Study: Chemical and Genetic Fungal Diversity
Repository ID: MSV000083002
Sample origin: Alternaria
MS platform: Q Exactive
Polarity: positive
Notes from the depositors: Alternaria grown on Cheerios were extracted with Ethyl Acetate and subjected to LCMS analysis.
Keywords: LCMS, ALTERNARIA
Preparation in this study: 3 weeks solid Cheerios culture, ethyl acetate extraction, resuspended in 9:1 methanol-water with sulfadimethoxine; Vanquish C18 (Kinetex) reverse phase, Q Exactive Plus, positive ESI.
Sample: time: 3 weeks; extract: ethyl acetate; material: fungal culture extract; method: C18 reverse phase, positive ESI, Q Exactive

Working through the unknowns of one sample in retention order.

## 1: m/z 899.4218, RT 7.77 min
71.0856[0.25] = C5H11+;81.0335[0.07] = C5H5O+;97.0285[0.06] = C5H5O2+;99.0805[0.28] = C6H11O+;109.0285[0.27] = C6H5O2+;127.0390[0.15] = C6H7O3+;169.0495[0.05] = C8H9O4+;412.1571[0.06];438.1439[0.04];465.1319[0.14];609.2596[0.21] = C23H45O18+;610.2640[0.05];637.2936[0.04] = C25H49O18+;680.3100[0.15];681.3121[0.04];767.3444[0.11] = C36H56NaO16+ loss of C6H12O3;839.4024[0.07] = C40H64NaO17+ loss of C2H4O2;899.4222[1.00] = C42H68NaO19+ (precursor)
Interpretation: Tentative composition C42H68NaO19+. Confidence 0.51.

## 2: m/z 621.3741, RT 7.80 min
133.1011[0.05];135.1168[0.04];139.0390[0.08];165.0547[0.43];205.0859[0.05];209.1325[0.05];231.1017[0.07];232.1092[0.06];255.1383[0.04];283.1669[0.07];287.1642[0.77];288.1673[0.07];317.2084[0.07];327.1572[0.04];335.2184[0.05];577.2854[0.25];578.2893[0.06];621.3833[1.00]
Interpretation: By mass alone: 139.0390 C7H7O3+, 133.1011 C10H13+.

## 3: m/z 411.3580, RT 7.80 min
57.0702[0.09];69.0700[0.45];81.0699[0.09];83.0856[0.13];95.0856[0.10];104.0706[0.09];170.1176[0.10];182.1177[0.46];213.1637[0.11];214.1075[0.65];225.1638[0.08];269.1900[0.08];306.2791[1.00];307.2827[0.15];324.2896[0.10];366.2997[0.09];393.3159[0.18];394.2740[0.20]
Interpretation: By mass alone: 170.1176 C9H16NO2+, 104.0706 C4H10NO2+, 95.0856 C7H11+, 83.0856 C6H11+, 81.0699 C6H9+, 69.0700 C5H9+, 57.0702 C4H9+.

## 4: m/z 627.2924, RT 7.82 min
133.1013[0.04] = C10H13+;135.1169[0.04] = C10H15+;139.0391[0.06] = C7H7O3+;165.0547[0.39] = C9H9O3+;205.0861[0.05] = C12H13O3+;209.1327[0.04] = C16H17+;231.1018[0.06] = C14H15O3+;232.1094[0.05];233.1171[0.03] = C14H17O3+;255.1379[0.04] = C17H19O2+;287.1643[0.50] = C18H23O3+;288.1678[0.05];341.1358[0.51] = C18H22NaO5+;342.1392[0.05];355.1514[0.05] = C19H24NaO5+;583.3032[0.16] = C35H44NaO6+ loss of CO2;584.3068[0.04];627.2924[1.00] = C36H44NaO8+ (precursor)
Interpretation: Tentative composition C36H44NaO8+. Another ion of the same compound would help confirm this. Confidence 0.63.

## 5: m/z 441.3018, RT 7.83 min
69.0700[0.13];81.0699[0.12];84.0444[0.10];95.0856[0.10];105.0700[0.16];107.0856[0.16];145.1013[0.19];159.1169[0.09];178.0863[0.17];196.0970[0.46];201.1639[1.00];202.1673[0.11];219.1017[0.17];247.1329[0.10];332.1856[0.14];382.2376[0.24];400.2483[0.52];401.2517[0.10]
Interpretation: By mass alone: 159.1169 C12H15+, 145.1013 C11H13+, 107.0856 C8H11+, 105.0700 C8H9+, 95.0856 C7H11+, 84.0444 C4H6NO+, 81.0699 C6H9+, 69.0700 C5H9+.

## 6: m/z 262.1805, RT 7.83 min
67.0544[0.01] = C5H7+ loss of C11H17NO2;81.0699[0.04] = C6H9+ loss of C10H15NO2;95.0491[0.02] = C6H7O+ loss of C10H17NO;95.0856[0.02] = C7H11+ loss of C9H13NO2;97.0285[0.02] = C5H5O2+ loss of C11H19N;99.0441[0.02] = C5H7O2+ loss of C11H17N;124.0393[0.09] = C6H6NO2+ loss of C10H18;133.1012[0.02] = C10H13+ loss of C6H11NO2;138.0551[0.03] = C7H8NO2+ loss of C9H16;147.1168[0.03] = C11H15+ loss of C5H9NO2;151.0753[0.03] = C9H11O2+ loss of C7H13N;165.0910[0.02] = C10H13O2+ loss of C6H11N;166.0858[0.03] = C9H12NO2+ loss of C7H12;175.1118[0.01] = C12H15O+ loss of C4H9NO;192.1020[0.03] = C11H14NO2+ loss of C5H10;203.1067[0.02] = C13H15O2+ loss of C3H9N;245.1538[0.03] = C16H21O2+ loss of NH3;262.1801[1.00] = C16H24NO2+ (precursor)
Interpretation: Ion C16H24NO2+, likely [M+H]+ of C16H23NO2; structure open. Confidence 0.88.
Chance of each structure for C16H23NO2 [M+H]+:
deoxy-PF1140, CC1CC(C)C2c3c(ccnc3O)OC(C)C2(C)C1 (0.04)
C=CC1(C)CC(C)CC(C)C1c1c(O)cc[nH]c1=O (0.04)
CCC1CC(CC)C2C3CC(c4c(O)[nH]c(O)c43)C12 (0.03)
not listed (0.89)

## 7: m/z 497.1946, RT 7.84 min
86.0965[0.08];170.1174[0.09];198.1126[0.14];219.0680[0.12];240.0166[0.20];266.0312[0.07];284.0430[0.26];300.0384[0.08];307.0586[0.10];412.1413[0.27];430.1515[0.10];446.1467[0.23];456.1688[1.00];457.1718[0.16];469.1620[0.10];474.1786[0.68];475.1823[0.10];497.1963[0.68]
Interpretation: By mass alone: 170.1174 C9H16NO2+, 86.0965 C5H12N+.

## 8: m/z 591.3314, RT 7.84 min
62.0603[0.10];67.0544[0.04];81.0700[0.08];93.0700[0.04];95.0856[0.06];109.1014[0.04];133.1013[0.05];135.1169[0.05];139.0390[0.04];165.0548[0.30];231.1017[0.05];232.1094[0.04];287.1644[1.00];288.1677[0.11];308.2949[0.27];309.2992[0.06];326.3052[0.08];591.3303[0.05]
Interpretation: By mass alone: 135.1169 C10H15+, 95.0856 C7H11+, 81.0700 C6H9+, 62.0603 C2H8NO+.

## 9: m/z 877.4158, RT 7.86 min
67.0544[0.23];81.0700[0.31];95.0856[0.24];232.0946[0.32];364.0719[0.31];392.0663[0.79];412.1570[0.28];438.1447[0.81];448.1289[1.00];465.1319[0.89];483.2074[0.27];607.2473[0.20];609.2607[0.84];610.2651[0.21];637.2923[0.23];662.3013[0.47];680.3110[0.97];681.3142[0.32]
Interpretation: By mass alone: 95.0856 C7H11+, 81.0700 C6H9+, 67.0544 C5H7+.

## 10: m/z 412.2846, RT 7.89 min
69.0700[0.10] = C5H9+;97.0648[0.07] = C6H9O+;143.0857[0.09] = C11H11+;170.1176[0.17] = C9H16NO2+;182.1177[0.71] = C10H16NO2+;196.0969[0.10] = C10H14NO3+;196.1334[0.07] = C11H18NO2+;213.1638[0.15] = C16H21+ loss of C10H17NO3;214.1074[1.00];217.1950[0.08] = C16H25+ loss of C10H13NO3;224.1647[0.07] = C13H22NO2+ loss of C13H16O;225.1638[0.11] = C17H21+ loss of C9H17NO3;231.1744[0.09] = C16H23O+ loss of C10H15NO2;271.2059[0.08] = C19H27O+ loss of C7H11NO2;306.2791[0.10];384.2900[0.09] = C25H38NO2+ loss of CO;394.2740[0.25] = C26H36NO2+ loss of H2O;412.2841[0.58] = C26H38NO3+ (precursor)
Interpretation: Composition C26H38NO3+; not identified further. Class: Prenol lipids. Confidence 0.99.

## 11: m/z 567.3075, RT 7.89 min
145.1012[0.16] = C11H13+;152.0343[0.08] = C7H6NO3+;156.1384[0.06] = C9H18NO+;170.0447[0.06] = C7H8NO4+;170.1541[0.26] = C10H20NO+;173.1326[0.07] = C13H17+;184.1698[0.06] = C11H22NO+;188.0554[0.14] = C7H10NO5+;198.1127[0.36] = C10H16NO3+;199.1482[0.26] = C15H19+;201.1639[1.00] = C15H21+;202.1673[0.07];227.1430[0.09] = C16H19O+;370.2007[0.07] = C22H28NO4+ loss of C10H15NO3;398.2692[0.13] = C25H36NO3+ loss of C7H7NO4;424.2484[0.30] = C26H34NO4+ loss of C6H9NO3;526.1966[0.16];567.3069[0.17] = C32H43N2O7+ (precursor)
Interpretation: Tentative composition C32H43N2O7+. Confidence 0.58.

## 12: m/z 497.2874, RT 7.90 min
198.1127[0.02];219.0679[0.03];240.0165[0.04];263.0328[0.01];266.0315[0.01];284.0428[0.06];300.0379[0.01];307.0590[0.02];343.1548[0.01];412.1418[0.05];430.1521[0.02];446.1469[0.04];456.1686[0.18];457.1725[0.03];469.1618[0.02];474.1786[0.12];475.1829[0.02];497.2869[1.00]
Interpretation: Composition C28H42NaO6+; not identified further. Another ion of the same compound would help confirm this.

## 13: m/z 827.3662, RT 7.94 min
71.0857[0.19] = C5H11+;81.0336[0.13] = C5H5O+;97.0285[0.08] = C5H5O2+;99.0805[0.20] = C6H11O+;109.0285[0.54] = C6H5O2+;127.0390[0.13] = C6H7O3+;139.0390[0.05] = C7H7O3+;169.0495[0.05] = C8H9O4+;262.2530[0.06];307.1154[0.08] = C14H20NaO6+;367.1364[0.20] = C16H24NaO8+;423.1992[0.07] = C20H32NaO8+;483.2202[0.24] = C22H36NaO10+;484.2234[0.03];711.2842[0.06] = C32H48NaO16+ loss of C6H12O2;767.3456[0.15] = C36H56NaO16+ loss of C2H4O2;768.3474[0.04];827.3651[1.00] = C38H60NaO18+ (precursor)
Interpretation: Ion C38H60NaO18+, likely [M+Na]+ of C38H60O18; structure open. Confidence 0.87.

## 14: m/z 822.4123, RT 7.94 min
69.0336[0.03];71.0856[0.09] = C5H11+;81.0336[0.08] = C5H5O+;97.0285[0.05] = C5H5O2+;99.0805[0.19] = C6H11O+;109.0285[1.00] = C6H5O2+;110.0318[0.03];127.0390[0.20] = C6H7O3+;139.0391[0.07] = C7H7O3+;169.0496[0.19] = C8H9O4+;225.1122[0.02];229.0709[0.04];267.1234[0.01];285.1331[0.02]
Interpretation: Ion C38H64NO18+, likely [M+NH4]+ of C38H60O18; structure open. Confidence 0.88.

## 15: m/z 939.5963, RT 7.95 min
355.2242[0.18] = C21H32NaO3+;356.2278[0.02];396.2500[0.01];481.2924[1.00] = C28H42NaO5+;482.2958[0.14]
Interpretation: Ion C56H84NaO10+, likely [2M+Na]+ of C28H42O5; structure open. Class: Prenol lipids. Another ion of the same compound would help confirm this. Confidence 0.90.

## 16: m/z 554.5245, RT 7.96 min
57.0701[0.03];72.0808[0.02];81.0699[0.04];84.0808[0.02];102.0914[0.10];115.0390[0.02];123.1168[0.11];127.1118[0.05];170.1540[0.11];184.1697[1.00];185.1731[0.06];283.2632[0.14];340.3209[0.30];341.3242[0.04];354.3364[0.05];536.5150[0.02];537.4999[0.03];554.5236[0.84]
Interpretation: Formula candidates: C33H68N3O3+ (89% of fragment height). Top candidate: [M+H]+ of C33H67N3O3. If C33H68N3O3+: assigned ions: 354.3364 C22H44NO2+, 340.3209 C21H42NO2+, 283.2632 C18H35O2+, 184.1697 C11H22NO+, 170.1540 C10H20NO+, 127.1118 C8H15O+, 123.1168 C9H15+, 102.0914 C5H12NO+, 81.0699 C6H9+.

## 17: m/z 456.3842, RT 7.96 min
55.0546[0.09] = C4H7+;67.0544[0.25] = C5H7+;69.0700[0.22] = C5H9+;79.0543[0.04] = C6H7+;81.0700[0.39] = C6H9+;83.0856[0.11] = C6H11+;93.0700[0.07] = C7H9+;95.0856[0.36] = C7H11+;97.1013[0.04] = C7H13+;107.0856[0.06] = C8H11+;109.1013[0.17] = C8H13+;121.1012[0.05] = C9H13+;123.1169[0.08] = C9H15+;135.1171[0.05] = C10H15+;149.1326[0.04] = C11H17+;307.2632[0.78] = C20H35O2+ loss of C10H15N;308.2664[0.09];456.3836[1.00] = C30H50NO2+ (precursor)
Interpretation: Tentative composition C30H50NO2+. Confidence 0.78.

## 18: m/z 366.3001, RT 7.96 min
62.0603[0.10] = C2H8NO+;67.0544[0.02];69.0700[0.02];81.0699[0.03];86.0600[0.04];87.0441[0.06] = C4H7O2+;95.0856[0.03];98.0601[0.03];104.0706[0.08] = C4H10NO2+;109.1013[0.02];198.1126[0.05] = C10H16NO3+ loss of C12H24;199.1161[0.05];306.2791[1.00] = C20H36NO+ loss of C2H4O2;307.2828[0.13];324.2896[0.07] = C20H38NO2+ loss of C2H2O;325.1409[0.52];326.1443[0.08];366.2995[0.02] = C22H40NO3+ (precursor)
Interpretation: Ion C22H40NO3+, likely [M+H]+ of C22H39NO3; structure open. Class: Fatty Acyls. Confidence 0.81.
Chance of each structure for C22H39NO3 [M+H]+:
CCCCCC=CCC=CCCCCCCCC(=O)NCCOC(C)=O (in silico) (0.17)
not listed (0.83)

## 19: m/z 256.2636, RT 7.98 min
57.0703[0.04] = C4H9+ loss of C12H25NO;69.0699[0.02] = C5H9+ loss of C11H25NO;71.0856[0.03] = C5H11+ loss of C11H23NO;74.0602[0.02] = C3H8NO+ loss of C13H26;81.0701[0.02] = C6H9+ loss of C10H25NO;83.0856[0.03] = C6H11+ loss of C10H23NO;88.0758[0.08] = C4H10NO+ loss of C12H24;95.0857[0.02] = C7H11+ loss of C9H23NO;102.0915[0.04] = C5H12NO+ loss of C11H22;116.1070[0.01] = C6H14NO+ loss of C10H20;167.1434[0.01];169.0648[0.02];197.0607[0.02];201.0915[0.03];211.0757[0.03];229.0862[0.04];239.0704[0.03];256.2637[1.00] = C16H34NO+ (precursor)
Interpretation: [M+H]+ of C16H33NO; a weak lead is Palmitamide, CCCCCCCCCCCCCCCC(N)=O or something close to it. Class: Fatty Acyls. Confidence 0.57.
Chance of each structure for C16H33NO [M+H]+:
Palmitamide, CCCCCCCCCCCCCCCC(N)=O (0.57)
not listed (0.43)

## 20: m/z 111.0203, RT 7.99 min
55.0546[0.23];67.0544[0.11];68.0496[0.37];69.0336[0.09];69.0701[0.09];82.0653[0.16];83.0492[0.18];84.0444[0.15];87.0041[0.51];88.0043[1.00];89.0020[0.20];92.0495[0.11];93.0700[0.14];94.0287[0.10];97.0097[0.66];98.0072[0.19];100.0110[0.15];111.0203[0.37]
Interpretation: No annotation.

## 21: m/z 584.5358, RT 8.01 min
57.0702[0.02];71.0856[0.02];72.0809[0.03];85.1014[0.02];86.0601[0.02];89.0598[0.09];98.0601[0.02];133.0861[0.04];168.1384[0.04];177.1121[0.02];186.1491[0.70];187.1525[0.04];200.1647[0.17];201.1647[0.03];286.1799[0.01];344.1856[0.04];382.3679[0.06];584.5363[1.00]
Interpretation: Formula candidates: C34H70N3O4+ (86% of fragment height). By mass alone: 168.1384 C10H18NO+, 133.0861 C6H13O3+, 89.0598 C4H9O2+.

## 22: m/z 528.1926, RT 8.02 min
60.0447[0.07] = C2H6NO+;81.0697[0.03] = C6H9+;95.0858[0.03] = C7H11+;133.1013[0.03] = C10H13+;149.1324[0.03] = C11H17+;154.0500[0.04];198.1129[0.03];210.1122[0.02];249.1096[0.04];300.2895[0.03];301.2932[0.03];330.2061[0.10];334.1088[0.06] = C21H12N5+ loss of C8H12FN2NaO;435.1348[0.03] = C23H17FN6NaO+ loss of C6H7N;439.0949[0.03];472.1310[0.03] = C25H16FN7NaO+ loss of C4H8;495.1570[0.03];528.1922[1.00] = C29H24FN7NaO+ (precursor)
Interpretation: Tentative composition C29H24FN7NaO+. Class: Pyridines and derivatives. Confidence 0.90.

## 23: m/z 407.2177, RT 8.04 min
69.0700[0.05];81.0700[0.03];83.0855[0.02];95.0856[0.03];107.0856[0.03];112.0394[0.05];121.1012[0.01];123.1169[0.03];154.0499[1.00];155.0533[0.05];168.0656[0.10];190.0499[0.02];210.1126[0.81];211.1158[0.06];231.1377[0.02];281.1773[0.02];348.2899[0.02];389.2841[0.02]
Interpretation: Formula candidates: C21H31N2O6+ (85% of fragment height). If C21H31N2O6+: assigned ions: 210.1126 C11H16NO3+, 168.0656 C8H10NO3+, 154.0499 C7H8NO3+, 112.0394 C5H6NO2+, 69.0700 C5H9+.

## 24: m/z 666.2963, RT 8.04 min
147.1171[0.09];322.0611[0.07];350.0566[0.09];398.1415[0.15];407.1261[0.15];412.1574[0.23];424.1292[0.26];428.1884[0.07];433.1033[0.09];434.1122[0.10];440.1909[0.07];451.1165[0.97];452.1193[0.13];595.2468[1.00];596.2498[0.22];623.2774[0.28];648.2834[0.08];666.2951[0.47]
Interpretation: By mass alone: 147.1171 C11H15+.

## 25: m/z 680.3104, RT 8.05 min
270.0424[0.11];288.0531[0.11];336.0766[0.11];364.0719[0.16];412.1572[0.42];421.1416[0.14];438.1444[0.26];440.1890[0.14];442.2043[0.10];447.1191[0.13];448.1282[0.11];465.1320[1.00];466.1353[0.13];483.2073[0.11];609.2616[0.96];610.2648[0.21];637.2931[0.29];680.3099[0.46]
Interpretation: Unknown.
